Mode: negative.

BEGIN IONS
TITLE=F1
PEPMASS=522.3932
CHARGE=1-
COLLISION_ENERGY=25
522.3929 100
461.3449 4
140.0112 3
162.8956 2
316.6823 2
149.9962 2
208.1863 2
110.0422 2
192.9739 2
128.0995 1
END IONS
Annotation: Ion formula probably C27H57NO6P-. Observed at 389 s.

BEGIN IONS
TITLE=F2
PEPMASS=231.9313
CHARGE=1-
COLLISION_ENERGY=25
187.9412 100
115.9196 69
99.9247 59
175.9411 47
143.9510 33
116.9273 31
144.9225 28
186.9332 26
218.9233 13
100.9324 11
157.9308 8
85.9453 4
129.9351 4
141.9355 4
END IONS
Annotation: Likely inorganic or metal-containing ion. (p = 0.80). Observed at 390 s.

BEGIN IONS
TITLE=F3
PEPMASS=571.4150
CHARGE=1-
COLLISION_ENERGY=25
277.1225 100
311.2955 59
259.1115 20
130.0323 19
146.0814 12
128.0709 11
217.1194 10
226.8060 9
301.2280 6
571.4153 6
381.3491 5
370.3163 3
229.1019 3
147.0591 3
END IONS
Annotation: Tentative formulas, best first: C31H59N2O5S- (score 0.40, explains 58%). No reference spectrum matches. Observed at 391 s.

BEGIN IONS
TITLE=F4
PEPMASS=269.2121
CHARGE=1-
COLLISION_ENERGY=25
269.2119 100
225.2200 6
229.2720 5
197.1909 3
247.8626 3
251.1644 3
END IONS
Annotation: Ion formula C16H29O3-; adduct and structure open. A better scan would help confirm this. Observed at 395 s.

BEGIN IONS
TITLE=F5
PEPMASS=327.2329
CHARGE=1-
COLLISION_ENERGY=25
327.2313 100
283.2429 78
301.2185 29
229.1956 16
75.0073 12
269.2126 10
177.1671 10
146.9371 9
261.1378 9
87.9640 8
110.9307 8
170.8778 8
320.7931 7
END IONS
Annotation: Ion formula C22H31O2-; adduct and structure open. A better scan would help confirm this. Observed at 397 s.

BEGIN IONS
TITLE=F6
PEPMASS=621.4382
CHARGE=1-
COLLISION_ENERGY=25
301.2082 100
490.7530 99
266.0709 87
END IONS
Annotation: Ion formula probably C36H61O8-. A better scan would help confirm this. Observed at 398 s.

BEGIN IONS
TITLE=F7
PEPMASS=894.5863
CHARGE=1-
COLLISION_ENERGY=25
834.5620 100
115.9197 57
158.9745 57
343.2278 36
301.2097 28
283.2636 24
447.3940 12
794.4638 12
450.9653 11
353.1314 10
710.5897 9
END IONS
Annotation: Ion formula C49H85NO11P-; adduct and structure open. Observed at 400 s.

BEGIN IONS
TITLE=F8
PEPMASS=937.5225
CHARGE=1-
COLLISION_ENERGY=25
869.5338 100 C50H78O10P- (CHNaO2 lost)
331.2645 100 C22H35O2-
327.2331 76 C22H31O2-
301.2151 54 C18H30NaO2-
329.2485 22 C22H33O2-
893.3653 21
591.4865 18 C35H69NaO3P-
106.1126 16
168.1728 16
175.0551 16
133.0153 15
END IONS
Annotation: Ion formula probably C51H79NaO12P-. Observed at 400 s.

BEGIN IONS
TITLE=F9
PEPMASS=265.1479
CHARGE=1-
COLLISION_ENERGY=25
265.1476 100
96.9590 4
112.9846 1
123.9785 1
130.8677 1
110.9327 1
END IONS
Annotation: Ion formula C12H25O4S-; adduct and structure open. A better scan would help confirm this. Observed at 401 s.

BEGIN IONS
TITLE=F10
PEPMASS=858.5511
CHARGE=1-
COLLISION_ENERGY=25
317.2118 100 C20H29O3-
255.2333 83 C16H31O2-
480.3089 31 C23H47NO7P-
780.5231 19
301.2286 18
168.0419 10 C8H8O4-•
273.2213 10 C19H29O-
299.2020 10 C20H27O2-
203.1791 8
798.6639 8
675.5626 7
239.8210 6
224.0689 6 C7H15NO5P-
129.0553 6 C6H9O3-
END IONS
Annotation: Tentatively the lipid PC 36:4;O2 (C44H80NO10P, [M+HCOO]-). (p = 0.60). Observed at 401 s.

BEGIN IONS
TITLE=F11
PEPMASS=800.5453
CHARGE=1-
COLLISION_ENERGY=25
800.5457 100 C43H79NO10P- (precursor)
337.2382 62 C20H33O4-
283.2632 30 C18H35O2-
301.2135 23
167.1070 21 C10H15O2-
365.2700 11 C22H37O4-
255.2310 9
453.1165 8
764.7294 7
335.4144 7
440.1346 7
418.9426 7
184.8114 6
84.1102 6
END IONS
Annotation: C43H79NO10P-; most likely C43H80NO10P as [M-H]-. No structure assigned. (p = 0.90). Observed at 401 s.

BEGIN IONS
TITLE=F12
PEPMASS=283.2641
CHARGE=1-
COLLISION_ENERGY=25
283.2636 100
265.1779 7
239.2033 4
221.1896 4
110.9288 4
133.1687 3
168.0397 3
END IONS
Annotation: Ion formula C18H35O2-; adduct and structure open. A better scan would help confirm this. The spectrum may be mixed. Observed at 402 s.

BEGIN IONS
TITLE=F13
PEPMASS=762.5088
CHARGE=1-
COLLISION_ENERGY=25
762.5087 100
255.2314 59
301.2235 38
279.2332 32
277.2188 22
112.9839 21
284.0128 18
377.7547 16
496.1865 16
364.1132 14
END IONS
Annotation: Ion formula probably C43H73NO8P-. This spectrum alone may not be enough to confirm it. Observed at 402 s.

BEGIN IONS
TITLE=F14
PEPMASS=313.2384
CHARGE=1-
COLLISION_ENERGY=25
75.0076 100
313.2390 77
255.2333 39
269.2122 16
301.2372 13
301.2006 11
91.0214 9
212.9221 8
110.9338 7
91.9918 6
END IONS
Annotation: C18H33O4-; most likely C18H34O4 as [M-H]-. No structure assigned. Observed at 403 s.

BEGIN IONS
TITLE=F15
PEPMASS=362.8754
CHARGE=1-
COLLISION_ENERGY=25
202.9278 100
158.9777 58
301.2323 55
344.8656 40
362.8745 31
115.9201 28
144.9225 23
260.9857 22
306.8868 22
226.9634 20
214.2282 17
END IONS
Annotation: Likely inorganic or metal-containing ion. (p = 0.80). Observed at 405 s.

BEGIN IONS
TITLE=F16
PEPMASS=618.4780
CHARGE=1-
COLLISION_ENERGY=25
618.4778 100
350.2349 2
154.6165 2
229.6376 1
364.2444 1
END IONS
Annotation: Ion formula probably C34H68NO6S-. A better scan would help confirm this. Observed at 407 s.

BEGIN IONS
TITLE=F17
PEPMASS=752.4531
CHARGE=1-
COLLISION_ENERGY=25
752.4506 100 C40H67NO10P- (precursor)
317.1755 53 C19H25O4-
255.2327 28 C16H31O2-
301.2236 23
229.1965 17 C17H25-
279.2334 13 C18H31O2-
452.2788 12 C21H43NO7P-
273.1861 10 C18H25O2-
255.1772 8
140.0110 6 C2H7NO4P-
170.0510 6
152.9964 6 C3H6O5P-
151.1299 6
END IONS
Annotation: Probably PS 34:5, C40H68NO10P, as [M-H]-. A better scan would help confirm this. (p = 0.90). Observed at 409 s.

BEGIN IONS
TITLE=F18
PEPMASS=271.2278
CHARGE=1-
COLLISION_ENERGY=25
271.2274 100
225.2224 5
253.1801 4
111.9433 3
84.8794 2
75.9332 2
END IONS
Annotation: Ion formula probably C16H31O3-. Observed at 410 s.

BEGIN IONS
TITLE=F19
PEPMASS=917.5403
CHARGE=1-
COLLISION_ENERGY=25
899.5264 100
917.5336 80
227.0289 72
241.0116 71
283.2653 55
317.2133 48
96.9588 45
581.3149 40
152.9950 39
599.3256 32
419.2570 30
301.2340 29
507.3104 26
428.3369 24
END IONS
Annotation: Ion formula C47H82O15P-; adduct and structure open. Observed at 412 s.

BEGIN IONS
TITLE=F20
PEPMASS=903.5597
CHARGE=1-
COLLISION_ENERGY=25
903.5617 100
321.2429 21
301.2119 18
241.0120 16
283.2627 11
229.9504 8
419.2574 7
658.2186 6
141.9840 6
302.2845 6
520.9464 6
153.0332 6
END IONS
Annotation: Tentatively the lipid PI 38:3;O (C47H85O14P, [M-H]-). Observed at 414 s.

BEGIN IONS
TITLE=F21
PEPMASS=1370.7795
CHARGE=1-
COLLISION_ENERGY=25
1370.7775 100 C65H116N3O27- (precursor)
306.0832 54 C11H16NO9-
87.0075 17
1063.6985 13 C52H103O21-
158.0451 9 C6H8NO4-
101.0229 5
262.0921 5 C10H16NO7-
113.0234 5 C5H5O3-
860.6137 4
161.0441 3
698.5562 3
154.0500 3 C7H8NO3-
218.0663 3 C8H12NO6-
116.0343 3 C4H6NO3-
END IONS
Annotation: [M-H]- of C65H117N3O27; a weak lead is CCCCCCCCCCCCCC=CC(O)C(COC1OC(CO)C(OC2OC(CO)C(OC3OC(CO)C(O)C(O)C3NC(C)=O)C(OC3(C(=O)O)CC(O)C(NC(=O)CO)C(C(O)C(O)CO)O3)C2O)C(O)C1O)NC(=O)CCCCCCCCCCCCCCC or something close to it. (p = 0.52). Observed at 417 s.
Ranked candidates for C65H117N3O27 [M-H]-: CCCCCCCCCCCCCC=CC(O)C(COC1OC(CO)C(OC2OC(CO)C(OC3OC(CO)C(O)C(O)C3NC(C)=O)C(OC3(C(=O)O)CC(O)C(NC(=O)CO)C(C(O)C(O)CO)O3)C2O)C(O)C1O)NC(=O)CCCCCCCCCCCCCCC 43%; something else 57%

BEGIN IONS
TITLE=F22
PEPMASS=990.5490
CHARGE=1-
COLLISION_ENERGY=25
112.9847 100 C2H2NaO4-
301.2351 10
566.1650 6
417.6579 5
216.2091 5
769.3408 4
204.2372 4
END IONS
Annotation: Ion formula probably C54H82NNaO12P-. This ion alone may not settle the call. (p = 0.70). Observed at 417 s.

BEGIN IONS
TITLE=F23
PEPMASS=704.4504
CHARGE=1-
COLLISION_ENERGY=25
165.1277 100 C11H17O-
255.2329 55 C16H31O2-
704.4499 40 C36H67NO10P- (precursor)
227.1297 17
645.3824 9
672.4272 9
480.3082 8 C23H47NO7P-
209.1178 7 C12H17O3-
241.1447 6 C13H21O4-
301.2130 5
144.8964 3
195.1023 3
545.6461 3
END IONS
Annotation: Probably PC 28:2;O2, C36H68NO10P, as [M-H]-. (p = 0.84). Observed at 421 s.

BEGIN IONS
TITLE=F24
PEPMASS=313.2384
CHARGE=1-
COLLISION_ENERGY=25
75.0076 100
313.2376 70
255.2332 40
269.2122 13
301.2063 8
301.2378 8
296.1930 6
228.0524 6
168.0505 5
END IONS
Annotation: C18H33O4-; most likely C18H34O4 as [M-H]-. No structure assigned. Observed at 424 s.

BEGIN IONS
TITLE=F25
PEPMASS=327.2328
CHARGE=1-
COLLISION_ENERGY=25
327.2322 100 C22H31O2- (precursor)
283.2433 66 C21H31- (CO2 lost)
301.2214 29
229.1967 18 C17H25- (C5H6O2 lost)
197.8048 9
END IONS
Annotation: Ion formula probably C22H31O2-. Possibly formed in the source. (p = 0.81). Observed at 425 s.

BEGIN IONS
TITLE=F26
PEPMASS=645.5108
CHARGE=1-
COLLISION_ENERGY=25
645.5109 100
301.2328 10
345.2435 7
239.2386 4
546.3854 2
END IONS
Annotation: Ion formula probably C40H69O6-. A better scan would help confirm this. Observed at 425 s.

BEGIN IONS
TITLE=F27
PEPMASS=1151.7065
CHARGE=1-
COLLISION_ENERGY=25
290.0880 100 C11H16NO8-
1151.7032 92 C57H103N2O21- (precursor)
87.0076 27
301.2073 9
89.0235 5 C3H5O3-
142.0504 5 C6H8NO3-
170.0447 5
196.7742 5
624.6409 5
110.9391 5
82.9335 4
419.0045 4
469.7792 4
218.7960 4
END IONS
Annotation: C57H103N2O21-; most likely C57H104N2O21 as [M-H]-. No structure assigned. (p = 0.90). Observed at 426 s.
Ranked candidates for C57H104N2O21 [M-H]-: GM3 d18:1/16:0, CCCCCCCCCCCCCC=CC(O)C(COC1OC(CO)C(OC2OC(CO)C(O)C(OC3(C(=O)O)CC(O)C(NC(C)=O)C(C(O)C(O)CO)O3)C2O)C(O)C1O)NC(=O)CCCCCCCCCCCCCCC 30%; GM3 d20:1/14:0, CCCCCCCCCCCCCCCC=CC(O)C(COC1OC(CO)C(OC2OC(CO)C(O)C(OC3(C(=O)O)CC(O)C(NC(C)=O)C(C(O)C(O)CO)O3)C2O)C(O)C1O)NC(=O)CCCCCCCCCCCCC 10%; CCCCCCCCCCCCCCC=CC(O)C(COC1OC(CO)C(OC2OC(CO)C(O)C(OC3(C(=O)O)CC(O)C(NC(C)=O)C(C(O)C(O)CO)O3)C2O)C(O)C1O)NC(=O)CCCCCCCCCCCCCC 3%; CCCCCCCCCC=CC(O)C(COC1OC(CO)C(OC2OC(CO)C(O)C(OC3(C(=O)O)CC(O)C(NC(C)=O)C(C(O)C(O)CO)O3)C2O)C(O)C1O)NC(=O)CCCCCCCCCCCCCCCCCCC 3%; something else 54%

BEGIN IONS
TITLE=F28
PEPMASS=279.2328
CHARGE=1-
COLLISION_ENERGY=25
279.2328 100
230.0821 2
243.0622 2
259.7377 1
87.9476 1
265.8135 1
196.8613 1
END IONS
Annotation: Ion formula C18H31O2-; adduct and structure open. Possibly formed in the source. Observed at 426 s.

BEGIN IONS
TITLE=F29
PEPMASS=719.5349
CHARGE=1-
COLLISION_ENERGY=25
659.5136 100 C36H72N2O6P- (C2H4O2 lost)
168.0424 10 C4H11NO4P-
78.9578 2
END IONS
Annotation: Probably SM 32:1;O2, C37H75N2O6P, as [M+HCOO]-. (p = 0.87). Observed at 428 s.

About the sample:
Instrument: Thermo Q Exactive Plus Orbitrap
Method: negative mode, reversed phase C18
Run type: pooled QC
Sample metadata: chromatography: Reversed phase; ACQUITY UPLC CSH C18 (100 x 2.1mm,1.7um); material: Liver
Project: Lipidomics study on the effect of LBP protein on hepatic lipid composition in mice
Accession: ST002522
